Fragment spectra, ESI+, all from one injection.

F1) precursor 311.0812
92.0511 259
93.0548 24
108.0448 417 C6H6NO+
110.0612 24
125.0595 30
127.0509 38
141.0527 38
154.0615 113 C6H8N3O2+ from *Nc1cc(OC)nc(OC)n1
155.0691 95
156.0116 440 C6H6NO2S+ from *S(=O)(=O)c1ccc(N)cc1
156.0775 999 C6H10N3O2+ from *Nc1cc(OC)nc(OC)n1
157.0150 30
157.0804 69
158.0072 22
173.0580 97
174.0595 21
218.0218 99
230.0811 31
245.1035 122 C12H13N4O2+ (H2O2S lost)
311.0804 184 precursor
-> Likely Sulfadimethoxine, COc1cc(NS(=O)(=O)c2ccc(N)cc2)nc(OC)n1 (C12H14N4O4S, [M+H]+). Likely class: Benzene and substituted derivatives. Retention 4.3 min.
Structure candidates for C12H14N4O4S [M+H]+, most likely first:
- Sulfadimethoxine, COc1cc(NS(=O)(=O)c2ccc(N)cc2)nc(OC)n1, p=0.79
- sulphamoprine, COc1cc(OC)nc(NS(=O)(=O)c2ccc(N)cc2)n1, p=0.09
- Sulfadoxine, COc1ncnc(NS(=O)(=O)c2ccc(N)cc2)c1OC, p=0.05
- something else, p=0.07

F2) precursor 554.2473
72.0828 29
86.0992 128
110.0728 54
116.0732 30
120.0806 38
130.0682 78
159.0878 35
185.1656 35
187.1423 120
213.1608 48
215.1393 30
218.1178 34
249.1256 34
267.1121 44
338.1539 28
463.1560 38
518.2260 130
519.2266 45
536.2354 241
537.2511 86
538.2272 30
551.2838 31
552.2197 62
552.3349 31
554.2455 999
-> Precursor loses 2 H2O to 518.2260. By mass alone: 120.0806 C8H10N+. No formula scored well. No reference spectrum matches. Retention 4.4 min.

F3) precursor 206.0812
84.9600 45
118.0652 34
128.0510 317
129.0501 30
132.0444 125 C8H6NO+ (C3H6O2 lost)
138.9621 28
146.0610 999 C9H8NO+ (C2H4O2 lost)
147.0643 94
156.9751 43
174.9853 106
184.9699 70
-> Ion C11H12NO3+, likely [M+H]+ of C11H11NO3; structure open. A better scan would help confirm this. Retention 4.0 min.

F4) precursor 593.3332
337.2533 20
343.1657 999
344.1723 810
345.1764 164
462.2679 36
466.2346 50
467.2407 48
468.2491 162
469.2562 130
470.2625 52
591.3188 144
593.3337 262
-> Ion C33H45N4O6+, likely [M+H]+ of C33H44N4O6; structure open. Retention 4.5 min.

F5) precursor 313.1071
95.0869 50
105.0695 39
107.0508 92
119.0498 75 C8H7O+ (C10H10O4 lost)
131.0505 35
145.0648 77 C10H9O+ (C8H8O4 lost)
145.1006 36
168.0796 36
173.0614 95
179.0837 61
183.0789 38
193.0980 40
197.0941 79
203.0877 35
207.0804 87 C15H11O+ (C3H6O4 lost)
210.0671 96
221.0964 268 C16H13O+ (C2H4O4 lost)
222.1006 67
223.0751 39
225.0916 442 C15H13O2+ (C3H4O3 lost)
239.1079 61 C16H15O2+ (C2H2O3 lost)
249.0906 490
250.0970 96
253.0834 42
267.1031 999 C17H15O3+ (CH2O2 lost)
268.1056 114
271.0942 38
277.0862 164 C18H13O3+ (2 H2O lost)
295.0945 201
296.1069 45
-> Ion C18H17O5+, likely [M+H]+ of C18H16O5; structure open. A better scan would help confirm this. Retention 4.1 min.

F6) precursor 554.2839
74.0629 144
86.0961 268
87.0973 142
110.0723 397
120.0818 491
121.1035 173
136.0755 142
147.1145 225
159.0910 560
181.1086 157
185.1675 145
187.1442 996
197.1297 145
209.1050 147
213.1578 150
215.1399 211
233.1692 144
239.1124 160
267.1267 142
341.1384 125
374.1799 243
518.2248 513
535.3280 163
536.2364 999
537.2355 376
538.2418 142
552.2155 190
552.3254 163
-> By mass alone: 120.0818 C8H10N+, 86.0961 C5H12N+. No formula scored well. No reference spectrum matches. Retention 4.4 min.

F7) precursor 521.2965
70.0667 107
84.0448 73 C4H6NO+
86.0978 999
87.1029 76
102.0542 101
104.0565 67
110.0738 69
120.0817 560 C8H10N+
121.0855 54
129.1008 73
130.0662 87 C9H8N+
136.0783 152
148.0055 75
159.0911 130
166.0863 664 C9H12NO2+
173.1321 72
197.1293 86 C10H17N2O2+
199.1803 939 C11H23N2O+
200.1834 117
201.1253 89
205.1000 81
215.1400 452 C10H19N2O3+
216.1472 77
227.1768 534 C12H23N2O2+
228.1778 72
231.1119 361
232.1175 70
243.1342 408 C11H19N2O4+
244.1351 100
259.1064 73
277.1174 991
278.1197 132
294.1457 59 C14H20N3O4+
295.1287 178 C14H19N2O5+
356.2186 150 C17H30N3O5+ (C9H11NO2 lost)
387.0764 58
-> Ion C26H41N4O7+, likely [M+H]+ of C26H40N4O7; structure open. Retention 4.1 min.
Structure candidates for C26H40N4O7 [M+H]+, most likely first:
- CCC(C)C(N)C(=O)NC(C(=O)NC(CCC(=O)O)C(=O)NC(Cc1ccccc1)C(=O)O)C(C)CC (in silico), p=0.11
- CCC(C)C(N)C(=O)NC(CC(C)C)C(=O)NC(CCC(=O)O)C(=O)NC(Cc1ccccc1)C(=O)O (in silico), p=0.04
- CCC(C)C(NC(=O)C(N)CC(C)C)C(=O)NC(CCC(=O)O)C(=O)NC(Cc1ccccc1)C(=O)O (in silico), p=0.04
- something else, p=0.81

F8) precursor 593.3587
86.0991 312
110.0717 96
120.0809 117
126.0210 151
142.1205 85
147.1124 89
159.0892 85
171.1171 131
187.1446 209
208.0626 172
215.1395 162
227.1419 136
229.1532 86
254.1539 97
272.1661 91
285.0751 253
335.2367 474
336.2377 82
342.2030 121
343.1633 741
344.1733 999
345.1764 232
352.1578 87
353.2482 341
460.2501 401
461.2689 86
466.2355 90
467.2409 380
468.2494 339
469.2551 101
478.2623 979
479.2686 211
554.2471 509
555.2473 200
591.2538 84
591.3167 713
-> By mass alone: 171.1171 C13H15+, 120.0809 C8H10N+, 110.0717 C5H8N3+. No formula scored well. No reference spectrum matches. Retention 4.4 min.

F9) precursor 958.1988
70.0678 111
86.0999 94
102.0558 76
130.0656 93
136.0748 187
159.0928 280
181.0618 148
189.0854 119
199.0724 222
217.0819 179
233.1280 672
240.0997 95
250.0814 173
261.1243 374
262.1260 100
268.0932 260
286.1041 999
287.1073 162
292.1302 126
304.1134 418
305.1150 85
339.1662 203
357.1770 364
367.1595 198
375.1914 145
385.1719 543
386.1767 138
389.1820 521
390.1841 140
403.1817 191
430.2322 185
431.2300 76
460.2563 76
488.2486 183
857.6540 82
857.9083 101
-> By mass alone: 159.0928 C10H11N2+, 130.0656 C9H8N+, 102.0558 C4H8NO2+. No formula scored well. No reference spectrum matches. Retention 4.3 min.

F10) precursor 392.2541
86.0977 469
87.1020 35
120.0816 999 C8H10N+
121.0849 119
130.0705 22
132.1006 23
136.0747 25
144.0788 25
159.0915 37
162.0702 21
166.0846 42
199.1831 45
204.0978 22
233.1647 190 C14H21N2O+ (C7H13NO3 lost)
234.1531 20
261.1601 31
279.1701 183 C15H23N2O3+ (C6H11NO lost)
280.1740 26
359.2614 22
373.0869 28
377.2744 26
-> [M+H]+ of C21H33N3O4; a weak lead is Leu-Ile-Phe, CCC(C)C(NC(=O)C(N)CC(C)C)C(=O)NC(Cc1ccccc1)C(=O)O or something close to it. Likely class: Polypeptides. Retention 4.0 min.
Structure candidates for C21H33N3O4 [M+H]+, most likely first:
- Leu-Leu-Phe, CC(C)CC(N)C(=O)NC(CC(C)C)C(=O)NC(Cc1ccccc1)C(=O)O, p=0.23
- Ile-Leu-Phe, CCC(C)C(N)C(=O)NC(CC(C)C)C(=O)NC(Cc1ccccc1)C(=O)O, p=0.04
- Leu-Ile-Phe, CCC(C)C(NC(=O)C(N)CC(C)C)C(=O)NC(Cc1ccccc1)C(=O)O, p=0.03
- something else, p=0.70

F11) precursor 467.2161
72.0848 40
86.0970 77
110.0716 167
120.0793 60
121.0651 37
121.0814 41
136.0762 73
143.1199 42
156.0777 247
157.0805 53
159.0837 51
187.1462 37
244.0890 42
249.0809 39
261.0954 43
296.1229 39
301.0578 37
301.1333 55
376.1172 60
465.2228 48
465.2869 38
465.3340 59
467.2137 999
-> By mass alone: 136.0762 C8H10NO+, 121.0651 C8H9O+, 110.0716 C5H8N3+, 86.0970 C5H12N+. No formula scored well. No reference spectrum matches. Retention 4.1 min.

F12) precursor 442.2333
86.0974 100 C5H12N+
107.0499 108 C7H7O+
110.0727 78
114.0661 51 C4H8N3O+
120.0811 703 C8H10N+
121.0853 98
130.0699 59
130.1229 57 C7H16NO+
136.0757 999 C8H10NO+
137.0623 59
137.0774 64
144.1026 57 C7H14NO2+
155.1229 52
159.0939 91
171.1504 61 C9H19N2O+
185.1657 61 C10H21N2O+
206.1192 272 C12H16NO2+
213.1594 64
244.1655 66 C11H22N3O3+ (C13H10O2 lost)
255.1079 61
276.1727 52
278.1780 100 C19H22N2+•
283.1444 125 C17H19N2O2+ (C7H13NO3 lost)
295.1276 49
295.1674 97 C15H23N2O4+ (C9H9NO lost)
295.2054 108
296.2029 50 C20H26NO+ (C4H6N2O4 lost)
316.1229 52
367.1521 48
-> Ion C24H32N3O5+, likely [M+H]+ of C24H31N3O5; structure open. Retention 4.0 min.
Structure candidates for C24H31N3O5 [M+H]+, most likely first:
- Phe-Tyr-Leu, CC(C)CC(NC(=O)C(Cc1ccc(O)cc1)NC(=O)C(N)Cc1ccccc1)C(=O)O, p=0.07
- Tyr-Phe-Leu, CC(C)CC(NC(=O)C(Cc1ccccc1)NC(=O)C(N)Cc1ccc(O)cc1)C(=O)O, p=0.05
- Phe-Leu-Tyr, CC(C)CC(NC(=O)C(N)Cc1ccccc1)C(=O)NC(Cc1ccc(O)cc1)C(=O)O, p=0.04
- Tyr-Phe-Ile, CCC(C)C(NC(=O)C(Cc1ccccc1)NC(=O)C(N)Cc1ccc(O)cc1)C(=O)O, p=0.04
- something else, p=0.80

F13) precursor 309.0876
180.0800 21
205.0751 40
206.0847 220 C14H10N2+•
207.0898 99
217.0751 22
233.0698 23
234.0788 36
235.0850 67
236.0901 25
263.0816 999 C16H11N2O2+ (CH2O2 lost)
264.0853 167
281.0926 119 C16H13N2O3+ (CO lost)
309.0866 70 precursor
-> Likely Flazin, O=C(O)c1cc2c([nH]c3ccccc32)c(-c2ccc(CO)o2)n1 (C17H12N2O4, [M+H]+). Likely class: Harmala alkaloids. Retention 4.5 min.
Structure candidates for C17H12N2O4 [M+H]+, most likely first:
- Flazin, O=C(O)c1cc2c([nH]c3ccccc32)c(-c2ccc(CO)o2)n1, p=0.81
- something else, p=0.19

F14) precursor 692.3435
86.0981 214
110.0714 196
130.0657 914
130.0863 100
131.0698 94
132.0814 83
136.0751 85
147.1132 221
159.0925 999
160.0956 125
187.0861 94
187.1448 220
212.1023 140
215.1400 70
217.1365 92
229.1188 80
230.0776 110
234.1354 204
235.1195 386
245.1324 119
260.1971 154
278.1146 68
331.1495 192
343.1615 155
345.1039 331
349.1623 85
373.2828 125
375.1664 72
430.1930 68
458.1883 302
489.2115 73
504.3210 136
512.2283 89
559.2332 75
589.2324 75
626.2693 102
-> By mass alone: 159.0925 C10H11N2+, 147.1132 C6H15N2O2+, 132.0814 C9H10N+, 130.0657 C9H8N+, 110.0714 C5H8N3+. No formula scored well. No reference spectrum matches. Retention 4.3 min.

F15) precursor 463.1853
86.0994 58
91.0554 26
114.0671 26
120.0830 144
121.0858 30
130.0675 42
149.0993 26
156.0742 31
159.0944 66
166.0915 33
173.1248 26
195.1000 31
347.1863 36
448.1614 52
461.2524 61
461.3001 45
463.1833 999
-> Ion formula C24H28N2NaO6+; adduct and structure open. This ion alone may not settle the call. Retention 4.4 min.

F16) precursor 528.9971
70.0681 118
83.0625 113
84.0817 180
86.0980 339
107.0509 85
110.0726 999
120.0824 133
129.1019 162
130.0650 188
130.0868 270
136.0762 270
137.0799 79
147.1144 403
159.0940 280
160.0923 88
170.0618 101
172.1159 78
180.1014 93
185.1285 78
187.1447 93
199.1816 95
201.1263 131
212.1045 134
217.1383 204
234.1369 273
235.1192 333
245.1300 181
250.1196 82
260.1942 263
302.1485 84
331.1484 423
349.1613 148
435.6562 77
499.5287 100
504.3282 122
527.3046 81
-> By mass alone: 136.0762 C8H10NO+, 130.0868 C6H12NO2+, 130.0650 C9H8N+, 84.0817 C5H10N+. No formula scored well. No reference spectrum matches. Retention 4.2 min.

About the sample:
Organism: Mus musculus
MS platform: maXis
Preparation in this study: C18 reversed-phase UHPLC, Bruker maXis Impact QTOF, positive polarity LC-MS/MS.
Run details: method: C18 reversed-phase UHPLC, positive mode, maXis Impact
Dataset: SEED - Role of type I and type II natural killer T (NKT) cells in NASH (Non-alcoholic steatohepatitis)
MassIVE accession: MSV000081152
